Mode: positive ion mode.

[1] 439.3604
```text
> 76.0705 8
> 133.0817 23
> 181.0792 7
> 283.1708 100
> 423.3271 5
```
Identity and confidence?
Fragments: 423.3271 C29H43O2+, 283.1708 C19H23O2+. Best ion formula, uncertain: C30H47O2+. Retention time: 252 s.

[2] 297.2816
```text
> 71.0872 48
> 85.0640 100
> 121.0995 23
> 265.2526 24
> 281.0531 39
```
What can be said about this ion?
Precursor loses CH4O to 265.2526. Tentatively the lipid FA 18:1 methyl ester (C19H36O2, [M+H]+). This scan alone may not settle the call. Retention time: 271 s.

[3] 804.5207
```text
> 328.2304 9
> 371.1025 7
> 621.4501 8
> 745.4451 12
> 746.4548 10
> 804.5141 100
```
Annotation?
Best ion formula, uncertain: C43H76NNaO9P+. Retention time: 286 s.

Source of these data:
Instrument: 6560 Q-TOF LC/MS
Study design: Untargeted LC-HRMS lipidomics platform applied to zebrafish liver tissue.
Run type: pooled QC
Study: Lipidomics of zebrafish liver tissues
Tags: lipidomics
Repository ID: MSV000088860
